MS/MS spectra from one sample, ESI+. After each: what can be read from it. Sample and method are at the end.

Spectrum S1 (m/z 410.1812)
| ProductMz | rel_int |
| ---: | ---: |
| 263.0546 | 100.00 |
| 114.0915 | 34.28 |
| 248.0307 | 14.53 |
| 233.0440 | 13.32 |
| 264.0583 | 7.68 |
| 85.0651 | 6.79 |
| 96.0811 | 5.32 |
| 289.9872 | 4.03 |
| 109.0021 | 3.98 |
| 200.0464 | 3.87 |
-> By mass alone: 114.0915 C6H12NO+, 96.0811 C6H10N+, 85.0651 C5H9O+. RT = 200 s

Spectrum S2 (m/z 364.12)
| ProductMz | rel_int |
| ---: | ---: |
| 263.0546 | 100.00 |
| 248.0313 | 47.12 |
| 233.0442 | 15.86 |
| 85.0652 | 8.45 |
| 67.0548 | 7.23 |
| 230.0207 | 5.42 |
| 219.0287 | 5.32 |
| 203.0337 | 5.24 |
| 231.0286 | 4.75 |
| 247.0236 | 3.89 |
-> By mass alone: 85.0652 C5H9O+, 67.0548 C5H7+. RT = 200 s

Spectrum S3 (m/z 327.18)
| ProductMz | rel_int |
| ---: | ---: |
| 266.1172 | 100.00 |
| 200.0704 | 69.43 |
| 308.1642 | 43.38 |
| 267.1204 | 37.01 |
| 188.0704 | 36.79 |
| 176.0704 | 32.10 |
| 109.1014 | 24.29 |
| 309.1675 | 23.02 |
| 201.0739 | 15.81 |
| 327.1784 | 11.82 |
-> By mass alone: 109.1014 C8H13+. RT = 202 s

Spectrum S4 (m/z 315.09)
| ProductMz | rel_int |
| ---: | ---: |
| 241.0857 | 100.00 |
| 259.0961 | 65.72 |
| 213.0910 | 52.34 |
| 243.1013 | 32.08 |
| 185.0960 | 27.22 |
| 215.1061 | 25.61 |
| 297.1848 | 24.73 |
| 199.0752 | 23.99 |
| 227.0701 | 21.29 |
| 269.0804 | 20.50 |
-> No confident match or formula. RT = 203 s

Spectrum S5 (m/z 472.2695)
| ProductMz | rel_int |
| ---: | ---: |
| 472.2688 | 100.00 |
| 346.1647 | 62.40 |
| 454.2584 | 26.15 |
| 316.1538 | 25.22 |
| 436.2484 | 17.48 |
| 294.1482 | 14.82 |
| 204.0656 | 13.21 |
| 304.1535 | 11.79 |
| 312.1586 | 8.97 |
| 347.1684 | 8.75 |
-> No annotation. RT = 207 s

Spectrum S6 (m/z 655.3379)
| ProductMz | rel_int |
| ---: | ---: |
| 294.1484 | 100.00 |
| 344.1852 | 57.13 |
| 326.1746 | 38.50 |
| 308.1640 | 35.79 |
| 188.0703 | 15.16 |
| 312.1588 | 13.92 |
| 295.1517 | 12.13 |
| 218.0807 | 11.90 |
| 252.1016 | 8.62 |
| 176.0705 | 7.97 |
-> Unassigned. RT = 207 s

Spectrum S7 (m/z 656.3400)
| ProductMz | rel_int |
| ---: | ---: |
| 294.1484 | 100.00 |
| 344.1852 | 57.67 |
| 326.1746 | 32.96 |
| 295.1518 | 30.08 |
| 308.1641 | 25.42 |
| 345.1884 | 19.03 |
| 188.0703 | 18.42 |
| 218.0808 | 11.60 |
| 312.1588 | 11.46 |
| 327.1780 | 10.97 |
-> Unassigned. RT = 208 s

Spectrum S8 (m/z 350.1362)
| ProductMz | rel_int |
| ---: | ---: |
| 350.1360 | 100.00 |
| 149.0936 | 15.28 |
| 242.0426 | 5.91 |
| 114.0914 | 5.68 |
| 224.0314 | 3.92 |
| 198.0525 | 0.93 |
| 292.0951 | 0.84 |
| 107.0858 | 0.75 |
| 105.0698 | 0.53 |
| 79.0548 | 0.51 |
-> Unassigned. RT = 209 s

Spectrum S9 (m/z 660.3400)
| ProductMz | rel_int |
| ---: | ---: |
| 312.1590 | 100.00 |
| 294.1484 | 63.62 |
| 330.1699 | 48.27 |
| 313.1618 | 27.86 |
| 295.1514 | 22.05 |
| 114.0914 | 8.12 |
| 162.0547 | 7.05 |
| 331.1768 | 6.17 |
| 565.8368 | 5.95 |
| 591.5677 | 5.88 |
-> No annotation. RT = 211 s

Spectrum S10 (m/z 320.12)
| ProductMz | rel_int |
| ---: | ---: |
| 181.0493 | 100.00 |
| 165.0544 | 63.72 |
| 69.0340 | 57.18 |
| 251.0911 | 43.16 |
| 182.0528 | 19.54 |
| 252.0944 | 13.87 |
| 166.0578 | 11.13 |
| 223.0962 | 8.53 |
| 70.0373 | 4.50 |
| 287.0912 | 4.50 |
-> Tentatively Dechlorogriseofulvin, COC1=CC(=O)CC(C)C12Oc1cc(OC)cc(OC)c1C2=O or a related isomer (C17H18O6, [M+H]+). What was isolated is the M+1 isotope of that ion. RT = 211 s

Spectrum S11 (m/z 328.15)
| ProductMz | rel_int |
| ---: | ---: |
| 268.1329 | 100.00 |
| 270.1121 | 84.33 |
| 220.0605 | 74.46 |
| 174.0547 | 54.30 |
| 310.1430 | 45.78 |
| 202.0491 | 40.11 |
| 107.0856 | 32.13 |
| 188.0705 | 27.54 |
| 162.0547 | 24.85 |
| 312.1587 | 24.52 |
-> By mass alone: 107.0856 C8H11+. RT = 212 s

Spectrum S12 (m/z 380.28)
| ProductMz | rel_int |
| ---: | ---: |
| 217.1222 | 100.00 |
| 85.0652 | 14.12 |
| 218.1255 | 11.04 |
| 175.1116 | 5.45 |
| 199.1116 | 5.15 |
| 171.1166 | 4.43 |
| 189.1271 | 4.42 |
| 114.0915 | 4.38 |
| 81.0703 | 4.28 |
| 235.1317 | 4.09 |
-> By mass alone: 85.0652 C5H9O+. RT = 217 s

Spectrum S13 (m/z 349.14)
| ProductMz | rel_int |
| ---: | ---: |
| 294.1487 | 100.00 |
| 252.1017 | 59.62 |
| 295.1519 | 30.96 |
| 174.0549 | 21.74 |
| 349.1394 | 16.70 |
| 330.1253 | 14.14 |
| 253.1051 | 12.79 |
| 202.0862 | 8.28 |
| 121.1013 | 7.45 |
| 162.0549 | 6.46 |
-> Tentatively Chloroaustralasine B, CC1(O)CCC2C(c3c(c4ccccc4[nH]c3=O)OC2(C)C)C1Cl or a related isomer (C19H22ClNO3, [M+H]+). What was isolated is the M+1 isotope of that ion. RT = 219 s

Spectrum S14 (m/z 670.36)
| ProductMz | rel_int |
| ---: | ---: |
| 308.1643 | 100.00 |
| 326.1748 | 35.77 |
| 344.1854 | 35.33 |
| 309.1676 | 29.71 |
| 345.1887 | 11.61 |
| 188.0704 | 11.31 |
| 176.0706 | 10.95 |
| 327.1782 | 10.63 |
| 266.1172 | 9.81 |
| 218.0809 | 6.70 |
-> No annotation. RT = 222 s

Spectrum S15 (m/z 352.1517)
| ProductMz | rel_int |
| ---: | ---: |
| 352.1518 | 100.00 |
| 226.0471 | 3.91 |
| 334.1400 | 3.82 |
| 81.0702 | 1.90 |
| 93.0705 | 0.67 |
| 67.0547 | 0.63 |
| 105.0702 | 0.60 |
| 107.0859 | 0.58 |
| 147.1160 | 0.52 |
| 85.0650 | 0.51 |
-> By mass alone: 107.0859 C8H11+, 105.0702 C8H9+, 93.0705 C7H9+, 85.0650 C5H9O+, 81.0702 C6H9+, 67.0547 C5H7+. RT = 226 s

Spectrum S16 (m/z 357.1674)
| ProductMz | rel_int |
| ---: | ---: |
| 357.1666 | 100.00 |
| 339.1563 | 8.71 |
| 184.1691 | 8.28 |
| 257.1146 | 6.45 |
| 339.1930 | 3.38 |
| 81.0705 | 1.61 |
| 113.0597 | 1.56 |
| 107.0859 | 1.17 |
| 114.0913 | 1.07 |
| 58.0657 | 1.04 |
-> By mass alone: 107.0859 C8H11+, 81.0705 C6H9+, 58.0657 C3H8N+. RT = 227 s

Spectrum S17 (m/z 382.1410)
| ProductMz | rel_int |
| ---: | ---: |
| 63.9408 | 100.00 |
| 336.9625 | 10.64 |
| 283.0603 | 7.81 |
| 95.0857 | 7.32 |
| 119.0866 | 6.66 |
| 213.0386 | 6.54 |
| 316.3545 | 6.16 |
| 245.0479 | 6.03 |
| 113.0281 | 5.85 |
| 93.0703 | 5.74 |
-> By mass alone: 119.0866 C9H11+, 95.0857 C7H11+, 93.0703 C7H9+. RT = 233 s

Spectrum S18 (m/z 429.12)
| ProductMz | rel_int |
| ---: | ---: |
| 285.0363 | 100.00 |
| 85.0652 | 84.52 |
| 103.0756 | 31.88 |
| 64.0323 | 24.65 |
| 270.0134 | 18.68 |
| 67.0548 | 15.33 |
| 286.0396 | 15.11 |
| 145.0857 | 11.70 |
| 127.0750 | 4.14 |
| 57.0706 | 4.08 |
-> By mass alone: 103.0756 C5H11O2+, 85.0652 C5H9O+, 67.0548 C5H7+. RT = 234 s

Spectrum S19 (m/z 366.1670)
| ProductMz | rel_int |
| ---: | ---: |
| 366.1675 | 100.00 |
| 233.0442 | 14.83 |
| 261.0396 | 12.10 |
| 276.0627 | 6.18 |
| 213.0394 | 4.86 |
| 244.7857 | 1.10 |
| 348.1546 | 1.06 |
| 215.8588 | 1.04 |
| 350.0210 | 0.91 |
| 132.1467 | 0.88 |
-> Unassigned. RT = 235 s

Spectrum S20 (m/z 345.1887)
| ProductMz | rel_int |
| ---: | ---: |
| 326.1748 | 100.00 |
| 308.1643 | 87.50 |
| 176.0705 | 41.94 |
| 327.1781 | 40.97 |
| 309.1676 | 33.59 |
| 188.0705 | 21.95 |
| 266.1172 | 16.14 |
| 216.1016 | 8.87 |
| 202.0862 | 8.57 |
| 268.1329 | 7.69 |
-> Tentative composition C20H26NO4+. What was isolated is the M+1 isotope of that ion. RT = 235 s

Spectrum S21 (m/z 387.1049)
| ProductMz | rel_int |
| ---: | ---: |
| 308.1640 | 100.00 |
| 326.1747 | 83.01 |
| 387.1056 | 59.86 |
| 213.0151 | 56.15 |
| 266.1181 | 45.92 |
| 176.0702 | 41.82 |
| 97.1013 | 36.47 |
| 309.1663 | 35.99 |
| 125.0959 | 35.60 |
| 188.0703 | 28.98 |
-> By mass alone: 97.1013 C7H13+. RT = 238 s

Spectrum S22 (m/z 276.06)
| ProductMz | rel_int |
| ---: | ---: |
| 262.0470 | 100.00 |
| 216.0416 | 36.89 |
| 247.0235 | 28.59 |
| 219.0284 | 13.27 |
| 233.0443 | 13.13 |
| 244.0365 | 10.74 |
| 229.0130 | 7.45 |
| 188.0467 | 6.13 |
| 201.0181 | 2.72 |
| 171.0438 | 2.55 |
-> Unassigned. RT = 239 s

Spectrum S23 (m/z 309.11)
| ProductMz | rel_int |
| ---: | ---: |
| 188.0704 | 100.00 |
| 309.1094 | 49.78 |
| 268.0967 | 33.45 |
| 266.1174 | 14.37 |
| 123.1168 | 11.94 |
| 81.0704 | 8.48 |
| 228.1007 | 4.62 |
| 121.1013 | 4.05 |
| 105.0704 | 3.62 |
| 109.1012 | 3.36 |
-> By mass alone: 123.1168 C9H15+, 81.0704 C6H9+. RT = 240 s

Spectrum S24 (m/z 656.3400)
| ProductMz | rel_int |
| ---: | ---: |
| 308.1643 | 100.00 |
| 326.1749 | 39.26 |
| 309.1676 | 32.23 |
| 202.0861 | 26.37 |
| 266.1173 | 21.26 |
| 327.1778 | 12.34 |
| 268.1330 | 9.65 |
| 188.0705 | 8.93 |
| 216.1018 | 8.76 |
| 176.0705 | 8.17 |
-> Unassigned. RT = 241 s

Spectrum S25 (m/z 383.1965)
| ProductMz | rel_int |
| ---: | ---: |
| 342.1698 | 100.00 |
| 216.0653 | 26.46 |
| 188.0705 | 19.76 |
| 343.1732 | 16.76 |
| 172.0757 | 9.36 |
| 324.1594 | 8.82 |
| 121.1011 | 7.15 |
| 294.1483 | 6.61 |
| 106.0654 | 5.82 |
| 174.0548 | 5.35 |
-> By mass alone: 106.0654 C7H8N+. RT = 245 s

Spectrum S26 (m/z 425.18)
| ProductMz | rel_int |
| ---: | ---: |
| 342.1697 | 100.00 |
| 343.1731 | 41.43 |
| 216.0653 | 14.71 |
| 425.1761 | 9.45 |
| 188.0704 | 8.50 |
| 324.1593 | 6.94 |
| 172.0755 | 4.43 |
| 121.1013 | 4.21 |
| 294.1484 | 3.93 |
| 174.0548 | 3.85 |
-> No confident match or formula. RT = 246 s

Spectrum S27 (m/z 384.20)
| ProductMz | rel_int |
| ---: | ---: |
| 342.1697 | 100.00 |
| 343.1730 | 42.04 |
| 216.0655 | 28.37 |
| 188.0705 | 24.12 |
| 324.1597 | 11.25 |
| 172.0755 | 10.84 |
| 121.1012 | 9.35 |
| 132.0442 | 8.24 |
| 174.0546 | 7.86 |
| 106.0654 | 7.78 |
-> By mass alone: 106.0654 C7H8N+. RT = 246 s

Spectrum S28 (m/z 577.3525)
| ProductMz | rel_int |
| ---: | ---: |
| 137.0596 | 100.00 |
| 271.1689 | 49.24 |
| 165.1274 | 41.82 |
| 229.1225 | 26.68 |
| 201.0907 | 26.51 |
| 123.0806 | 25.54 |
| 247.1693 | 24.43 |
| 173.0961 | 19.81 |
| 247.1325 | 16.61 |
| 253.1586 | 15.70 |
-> No confident match or formula. RT = 255 s

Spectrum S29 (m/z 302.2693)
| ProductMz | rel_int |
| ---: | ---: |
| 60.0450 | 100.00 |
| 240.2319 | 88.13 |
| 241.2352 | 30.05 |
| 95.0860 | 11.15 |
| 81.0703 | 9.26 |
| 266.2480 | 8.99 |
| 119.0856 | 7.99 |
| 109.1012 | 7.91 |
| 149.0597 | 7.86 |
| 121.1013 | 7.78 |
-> By mass alone: 95.0860 C7H11+, 81.0703 C6H9+, 60.0450 C2H6NO+. RT = 262 s

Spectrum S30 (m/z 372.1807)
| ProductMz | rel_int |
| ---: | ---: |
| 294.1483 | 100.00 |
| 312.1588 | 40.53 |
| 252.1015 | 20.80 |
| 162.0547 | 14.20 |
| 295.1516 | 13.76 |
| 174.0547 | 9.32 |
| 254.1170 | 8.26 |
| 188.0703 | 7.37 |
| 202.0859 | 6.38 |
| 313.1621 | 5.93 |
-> Unknown. RT = 262 s

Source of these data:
Sample origin: Euphorbiaceae
Mass spectrometer: Q-Exactive Plus
Preparation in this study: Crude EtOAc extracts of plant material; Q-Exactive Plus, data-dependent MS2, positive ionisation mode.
Method: Q-Exactive Plus, ddMS2, positive mode
Material: plant crude extract
Setting: New Caledonia
Extract: ethyl acetate
Data set: New Caledonian Euphorbiaceae part1
